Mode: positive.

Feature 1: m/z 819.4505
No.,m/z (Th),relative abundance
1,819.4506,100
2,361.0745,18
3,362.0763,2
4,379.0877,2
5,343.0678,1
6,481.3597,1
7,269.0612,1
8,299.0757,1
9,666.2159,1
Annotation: Tentatively Soyasaponin III, CC1(C)CC(O)C2(C)CCC3(C)C(=CCC4C5(C)CCC(OC6OC(C(=O)O)C(O)C(O)C6OC6OC(CO)C(O)C(O)C6O)C(C)(CO)C5CCC43C)C2C1 or a related isomer (C42H68O14, [M+Na]+). Likely class: Prenol lipids. (p = 0.58). tR 5.4 min.
Peak formulas, by exact mass: 269.0612 C10H14NaO7+ | 299.0757 C13H15O8+ | 379.0877 C14H19O12+ | 819.4506 C42H68NaO14+ (precursor)
Candidates for C42H68O14 [M+Na]+, with the chance of each: Soyasaponin III, CC1(C)CC(O)C2(C)CCC3(C)C(=CCC4C5(C)CCC(OC6OC(C(=O)O)C(O)C(O)C6OC6OC(CO)C(O)C(O)C6O)C(C)(CO)C5CCC43C)C2C1: 58% | CC1(C)CC2C3=CCC4C5(C)CCC(OC6OC(C(=O)O)C(O)C(O)C6OC6OC(CO)C(O)C(O)C6O)C(C)(CO)C5CCC4(C)C3(C)CCC2(C)CC1O: 6% | CC1(C)CCC2(CO)C(O)CC3(C)C(=CCC4C5(C)CCC(OC6OC(C(=O)O)C(O)C(O)C6OC6OC(CO)C(O)C(O)C6O)C(C)(C)C5CCC43C)C2C1: 6% | something else: 30%

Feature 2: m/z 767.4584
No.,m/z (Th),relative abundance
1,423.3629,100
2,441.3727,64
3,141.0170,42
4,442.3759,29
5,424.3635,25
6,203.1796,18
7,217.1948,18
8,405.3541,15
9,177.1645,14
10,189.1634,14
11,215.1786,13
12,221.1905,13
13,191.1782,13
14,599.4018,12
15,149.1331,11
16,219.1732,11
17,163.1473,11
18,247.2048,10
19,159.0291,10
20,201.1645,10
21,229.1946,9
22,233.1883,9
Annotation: Likely Soyasaponin IV, CC1(C)CC(O)C2(C)CCC3(C)C(=CCC4C5(C)CCC(OC6OC(C(=O)O)C(O)C(O)C6OC6OCC(O)C(O)C6O)C(C)(CO)C5CCC43C)C2C1 or a close isomer (C41H66O13, [M+H]+). (p = 0.85). tR 5.5 min.
Peak formulas, by exact mass: 141.0170 C6H5O4+ | 149.1331 C11H17+ | 159.0291 C6H7O5+ | 163.1473 C12H19+ | 189.1634 C14H21+ | 191.1782 C14H23+ | 201.1645 C15H21+ | 203.1796 C15H23+ | 215.1786 C16H23+ | 217.1948 C16H25+ | 219.1732 C15H23O+ | 221.1905 C15H25O+ | 229.1946 C17H25+ | 233.1883 C16H25O+ | 247.2048 C17H27O+ | 423.3629 C30H47O+ | 441.3727 C30H49O2+ | 599.4018 C29H59O12+
Candidates for C41H66O13 [M+H]+, with the chance of each: Soyasaponin IV, CC1(C)CC(O)C2(C)CCC3(C)C(=CCC4C5(C)CCC(OC6OC(C(=O)O)C(O)C(O)C6OC6OCC(O)C(O)C6O)C(C)(CO)C5CCC43C)C2C1: 31% | CC1(C)CC(O)C2(C)CCC3(C)C(=CCC4C5(C)CCC(OC6OC(C(=O)O)C(O)C(O)C6OC6OC(CO)C(O)C6O)C(C)(CO)C5CCC43C)C2C1: 5% | something else: 64%

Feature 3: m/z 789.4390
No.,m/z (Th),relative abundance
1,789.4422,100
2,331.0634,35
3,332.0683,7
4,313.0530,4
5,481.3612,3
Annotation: Likely Soyasaponin IV, CC1(C)CC(O)C2(C)CCC3(C)C(=CCC4C5(C)CCC(OC6OC(C(=O)O)C(O)C(O)C6OC6OCC(O)C(O)C6O)C(C)(CO)C5CCC43C)C2C1 or a close isomer (C41H66O13, [M+Na]+). (p = 0.80). tR 5.5 min.
Candidates for C41H66O13 [M+Na]+, with the chance of each: Soyasaponin IV, CC1(C)CC(O)C2(C)CCC3(C)C(=CCC4C5(C)CCC(OC6OC(C(=O)O)C(O)C(O)C6OC6OCC(O)C(O)C6O)C(C)(CO)C5CCC43C)C2C1: 23% | something else: 77%

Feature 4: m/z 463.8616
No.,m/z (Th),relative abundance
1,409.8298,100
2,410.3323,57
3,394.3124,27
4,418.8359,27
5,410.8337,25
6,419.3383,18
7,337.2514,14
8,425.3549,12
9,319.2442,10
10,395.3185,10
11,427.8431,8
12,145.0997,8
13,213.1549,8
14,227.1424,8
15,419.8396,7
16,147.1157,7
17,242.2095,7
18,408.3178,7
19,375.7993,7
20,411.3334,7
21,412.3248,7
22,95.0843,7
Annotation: Losses from the precursor: 3 H2O to 409.8298. By mass alone: 147.1157 C11H15+. tR 5.5 min.

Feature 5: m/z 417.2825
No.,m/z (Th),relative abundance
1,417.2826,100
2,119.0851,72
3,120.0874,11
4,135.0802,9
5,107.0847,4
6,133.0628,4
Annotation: Tentative composition C20H42NaO7+. This ion alone may not settle the call. (p = 0.68). tR 5.8 min.
Peak formulas, by exact mass: 107.0847 C8H11+ | 119.0851 C9H11+ | 135.0802 C9H11O+ | 417.2826 C20H42NaO7+ (precursor)

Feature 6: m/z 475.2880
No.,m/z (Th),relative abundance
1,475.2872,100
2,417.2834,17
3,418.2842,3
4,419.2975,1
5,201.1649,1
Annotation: C22H44NaO9+; most likely C22H44O9 as [M+Na]+. No structure assigned. This scan alone may not settle the call. (p = 0.76). tR 5.9 min.
Candidates for C22H44O9 [M+Na]+, with the chance of each: CCCCCCCCOCCOCCOCCOCCOCCOCCOCC(=O)O: 33% | something else: 67%

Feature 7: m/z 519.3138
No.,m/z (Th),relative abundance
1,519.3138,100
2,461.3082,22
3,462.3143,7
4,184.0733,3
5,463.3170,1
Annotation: Tentatively CCCCCCCCOCCOCCOCCOCCOCCOCCOCCOCC(=O)O (C24H48O10, [M+Na]+). Likely class: Carboxylic acids and derivatives. (p = 0.60). tR 5.9 min.
Peak formulas, by exact mass: 184.0733 C9H12O4+• | 519.3138 C24H48NaO10+ (precursor)
Candidates for C24H48O10 [M+Na]+, with the chance of each: CCCCCCCCOCCOCCOCCOCCOCCOCCOCCOCC(=O)O: 60% | something else: 40%

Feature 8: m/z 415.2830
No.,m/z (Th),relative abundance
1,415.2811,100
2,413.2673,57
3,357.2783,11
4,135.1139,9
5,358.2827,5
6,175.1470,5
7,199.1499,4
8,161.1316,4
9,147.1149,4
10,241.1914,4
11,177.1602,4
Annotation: The ion is C24H40NaO4+. tR 6.0 min.

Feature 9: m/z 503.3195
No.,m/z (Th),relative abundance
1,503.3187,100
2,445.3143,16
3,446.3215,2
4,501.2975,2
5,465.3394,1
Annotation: Tentative composition C24H48NaO9+. (p = 0.59). tR 6.6 min.
Candidates for C24H48O9 [M+Na]+, with the chance of each: CCCCCCCCCCOCCOCCOCCOCCOCCOCCOCC(=O)O: 43% | something else: 57%

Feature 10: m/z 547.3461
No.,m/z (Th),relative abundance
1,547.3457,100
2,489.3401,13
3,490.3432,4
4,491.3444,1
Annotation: C26H52NaO10+; most likely C26H52O10 as [M+Na]+. No structure assigned. (p = 0.82). tR 6.7 min.
Candidates for C26H52O10 [M+Na]+, with the chance of each: CCCCCCCCCCOCCOCCOCCOCCOCCOCCOCCOCC(=O)O: 46% | something else: 54%

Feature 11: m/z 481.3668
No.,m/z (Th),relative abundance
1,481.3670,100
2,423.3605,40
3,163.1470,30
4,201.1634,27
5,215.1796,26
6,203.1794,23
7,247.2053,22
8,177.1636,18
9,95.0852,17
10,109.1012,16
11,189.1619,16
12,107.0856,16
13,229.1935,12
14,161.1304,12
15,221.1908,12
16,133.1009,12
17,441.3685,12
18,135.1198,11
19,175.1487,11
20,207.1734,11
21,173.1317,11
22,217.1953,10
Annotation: C30H50NaO3+; most likely C30H50O3 as [M+Na]+. No structure assigned. (p = 0.85). tR 7.3 min.
Peak formulas, by exact mass: 95.0852 C7H11+ | 107.0856 C8H11+ | 109.1012 C8H13+ | 133.1009 C10H13+ | 163.1470 C12H19+ | 173.1317 C13H17+ | 175.1487 C13H19+ | 177.1636 C13H21+ | 201.1634 C15H21+ | 203.1794 C15H23+ | 207.1734 C14H23O+ | 215.1796 C16H23+ | 217.1953 C16H25+ | 229.1935 C17H25+ | 247.2053 C17H27O+ | 481.3670 C30H50NaO3+ (precursor)

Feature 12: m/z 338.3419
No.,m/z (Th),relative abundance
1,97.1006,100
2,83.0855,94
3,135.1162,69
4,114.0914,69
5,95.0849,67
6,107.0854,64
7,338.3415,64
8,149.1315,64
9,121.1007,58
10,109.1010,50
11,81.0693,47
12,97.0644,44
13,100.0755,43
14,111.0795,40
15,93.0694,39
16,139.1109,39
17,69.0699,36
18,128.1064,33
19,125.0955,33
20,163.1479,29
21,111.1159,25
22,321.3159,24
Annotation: C22H44NO+; most likely C22H43NO as [M+H]+. No structure assigned. Likely class: Fatty Acyls. (p = 0.96). tR 9.2 min.
Peak formulas, by exact mass: 69.0699 C5H9+ | 81.0693 C6H9+ | 83.0855 C6H11+ | 93.0694 C7H9+ | 95.0849 C7H11+ | 97.0644 C6H9O+ | 97.1006 C7H13+ | 100.0755 C5H10NO+ | 107.0854 C8H11+ | 109.1010 C8H13+ | 111.0795 C7H11O+ | 111.1159 C8H15+ | 114.0914 C6H12NO+ | 121.1007 C9H13+ | 125.0955 C8H13O+ | 128.1064 C7H14NO+ | 135.1162 C10H15+ | 139.1109 C9H15O+ | 149.1315 C11H17+ | 163.1479 C12H19+ | 321.3159 C22H41O+ loss of NH3 | 338.3415 C22H44NO+ (precursor)

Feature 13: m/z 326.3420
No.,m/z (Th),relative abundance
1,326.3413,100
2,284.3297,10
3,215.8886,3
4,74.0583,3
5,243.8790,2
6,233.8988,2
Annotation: Losses from the precursor: C2H2O to 284.3297. Ranked ion formulas (unconfirmed): C21H44NO+ 0.37. tR 9.6 min.

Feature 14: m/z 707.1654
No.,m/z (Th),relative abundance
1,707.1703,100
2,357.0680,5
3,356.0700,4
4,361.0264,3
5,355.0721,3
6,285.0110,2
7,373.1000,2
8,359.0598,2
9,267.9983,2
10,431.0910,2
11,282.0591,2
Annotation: Likely siloxane background ion. This scan alone may not settle the call. (p = 0.93). tR 9.6 min.

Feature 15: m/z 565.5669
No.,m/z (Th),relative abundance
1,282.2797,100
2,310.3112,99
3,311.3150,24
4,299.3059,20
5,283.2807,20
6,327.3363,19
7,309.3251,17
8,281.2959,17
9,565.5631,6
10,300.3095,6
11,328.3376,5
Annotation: Likely N-[2-(hexadecanoylamino)ethyl]octadecanamide, CCCCCCCCCCCCCCCCCC(=O)NCCNC(=O)CCCCCCCCCCCCCCC or a close isomer (C36H72N2O2, [M+H]+). Likely class: Fatty Acyls. (p = 0.73). tR 9.6 min.
Peak formulas, by exact mass: 281.2959 C18H37N2+ | 282.2797 C18H36NO+ | 299.3059 C18H39N2O+ | 309.3251 C20H41N2+ | 310.3112 C20H40NO+ | 327.3363 C20H43N2O+ | 565.5631 C36H73N2O2+ (precursor)
Candidates for C36H72N2O2 [M+H]+, with the chance of each: N-[2-(hexadecanoylamino)ethyl]octadecanamide, CCCCCCCCCCCCCCCCCC(=O)NCCNC(=O)CCCCCCCCCCCCCCC: 73% | something else: 27%

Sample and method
Source: Mus musculus
Instrument: maXis
Latitude and longitude as deposited: 34.15 N, 118.14 W
Material: fecal pellet
Method: C18 UHPLC maXis positive
Genotype: ChAT-Cre
Extract: 50% methanol
Treatment: DREADD stimulation
Time: post-injection day 9
Project: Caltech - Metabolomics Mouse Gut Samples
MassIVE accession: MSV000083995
